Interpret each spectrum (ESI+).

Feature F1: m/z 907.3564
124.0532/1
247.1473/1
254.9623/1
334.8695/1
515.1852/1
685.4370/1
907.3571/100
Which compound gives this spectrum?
Best ion formula, uncertain: C42H60NaO20+. This scan alone may not settle the call. Retention 6.6 min.

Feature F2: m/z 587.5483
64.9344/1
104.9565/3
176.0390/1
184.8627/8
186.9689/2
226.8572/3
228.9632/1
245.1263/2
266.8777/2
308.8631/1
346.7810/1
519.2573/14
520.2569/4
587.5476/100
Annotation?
Likely inorganic or metal-containing ion. This scan alone may not settle the call. Retention 6.9 min.

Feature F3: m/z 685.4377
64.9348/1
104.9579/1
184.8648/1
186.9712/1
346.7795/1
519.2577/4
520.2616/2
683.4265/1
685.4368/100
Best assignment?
Best ion formula, uncertain: C42H63NaO4P+. Another ion of the same compound would help confirm this. Retention 7.2 min.

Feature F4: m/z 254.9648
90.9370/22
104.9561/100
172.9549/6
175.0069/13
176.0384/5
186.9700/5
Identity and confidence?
Likely inorganic or metal-containing ion. Retention 7.6 min.

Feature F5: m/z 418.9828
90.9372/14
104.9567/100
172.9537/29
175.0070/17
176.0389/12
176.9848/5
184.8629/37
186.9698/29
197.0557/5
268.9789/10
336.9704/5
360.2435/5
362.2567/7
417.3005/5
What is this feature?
Likely inorganic or metal-containing ion. Retention 7.7 min.

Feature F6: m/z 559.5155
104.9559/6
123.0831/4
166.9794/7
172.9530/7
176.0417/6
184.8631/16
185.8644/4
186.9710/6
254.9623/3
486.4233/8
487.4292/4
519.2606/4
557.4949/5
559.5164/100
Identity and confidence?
Likely inorganic or metal-containing ion. This scan alone may not settle the call. Retention 7.7 min.

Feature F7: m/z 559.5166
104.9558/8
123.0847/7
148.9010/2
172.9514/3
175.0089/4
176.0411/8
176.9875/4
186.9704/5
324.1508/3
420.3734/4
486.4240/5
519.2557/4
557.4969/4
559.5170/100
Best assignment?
Likely inorganic or metal-containing ion. This scan alone may not settle the call. Retention 8.2 min.

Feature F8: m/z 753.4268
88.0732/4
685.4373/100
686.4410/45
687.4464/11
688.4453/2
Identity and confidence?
Tentative formulas, best first: C40H67O9P2+, score 0.08. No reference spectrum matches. Retention 8.4 min.

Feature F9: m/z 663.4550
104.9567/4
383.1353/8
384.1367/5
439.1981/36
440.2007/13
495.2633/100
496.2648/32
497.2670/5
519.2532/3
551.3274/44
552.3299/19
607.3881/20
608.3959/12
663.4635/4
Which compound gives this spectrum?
Best ion formula, uncertain: C42H64O4P+. The call may need more than this one scan. Retention 8.4 min.

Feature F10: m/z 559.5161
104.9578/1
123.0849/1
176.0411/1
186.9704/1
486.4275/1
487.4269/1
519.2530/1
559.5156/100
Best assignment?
Likely inorganic or metal-containing ion. This scan alone may not settle the call. Retention 8.5 min.

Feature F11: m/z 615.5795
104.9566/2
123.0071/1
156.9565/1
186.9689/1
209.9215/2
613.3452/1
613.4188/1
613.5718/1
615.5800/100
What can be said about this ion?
Likely inorganic or metal-containing ion. Retention 8.8 min.

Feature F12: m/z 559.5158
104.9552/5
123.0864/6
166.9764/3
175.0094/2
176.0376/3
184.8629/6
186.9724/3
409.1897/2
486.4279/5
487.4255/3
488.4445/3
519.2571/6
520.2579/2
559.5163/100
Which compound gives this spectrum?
Likely inorganic or metal-containing ion. This scan alone may not settle the call. Retention 9.1 min.

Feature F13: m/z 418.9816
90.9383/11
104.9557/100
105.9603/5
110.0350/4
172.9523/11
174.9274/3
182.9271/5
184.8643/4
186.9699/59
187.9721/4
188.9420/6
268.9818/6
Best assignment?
Likely inorganic or metal-containing ion. Retention 9.5 min.

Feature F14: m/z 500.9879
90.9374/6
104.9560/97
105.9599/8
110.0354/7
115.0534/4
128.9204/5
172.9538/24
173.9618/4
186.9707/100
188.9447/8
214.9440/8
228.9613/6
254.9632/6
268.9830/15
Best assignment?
Likely inorganic or metal-containing ion. Retention 9.5 min.

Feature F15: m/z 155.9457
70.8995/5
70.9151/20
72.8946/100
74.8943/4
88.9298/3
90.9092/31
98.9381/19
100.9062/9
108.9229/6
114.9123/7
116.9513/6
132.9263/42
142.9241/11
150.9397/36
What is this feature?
Likely inorganic or metal-containing ion. Retention 9.6 min.

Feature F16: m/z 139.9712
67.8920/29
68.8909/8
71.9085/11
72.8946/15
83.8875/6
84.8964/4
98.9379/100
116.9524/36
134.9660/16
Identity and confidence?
Likely inorganic or metal-containing ion. Retention 9.7 min.

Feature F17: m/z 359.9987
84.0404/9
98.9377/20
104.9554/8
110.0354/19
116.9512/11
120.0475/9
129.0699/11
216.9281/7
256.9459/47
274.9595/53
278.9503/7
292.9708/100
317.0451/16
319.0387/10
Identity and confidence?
Likely inorganic or metal-containing ion. Retention 9.7 min.

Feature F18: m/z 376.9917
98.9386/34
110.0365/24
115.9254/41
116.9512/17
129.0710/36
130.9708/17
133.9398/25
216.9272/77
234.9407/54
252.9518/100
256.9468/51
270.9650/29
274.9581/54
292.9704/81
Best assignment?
Likely inorganic or metal-containing ion. Retention 9.8 min.

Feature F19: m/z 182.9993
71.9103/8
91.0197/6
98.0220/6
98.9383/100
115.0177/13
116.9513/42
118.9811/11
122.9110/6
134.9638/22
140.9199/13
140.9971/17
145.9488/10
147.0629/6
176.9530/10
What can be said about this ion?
Likely inorganic or metal-containing ion. Retention 9.9 min.

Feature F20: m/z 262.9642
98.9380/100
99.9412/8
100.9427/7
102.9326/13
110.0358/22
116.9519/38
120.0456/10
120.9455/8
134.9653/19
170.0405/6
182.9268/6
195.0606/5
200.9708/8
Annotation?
Likely inorganic or metal-containing ion. Retention 9.9 min.

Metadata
Organism or sample type: Paenibacillus
MS platform: impact HD
Material: bacterial culture extract
Time: 96 h
Medium: Nutrient Broth
Dataset: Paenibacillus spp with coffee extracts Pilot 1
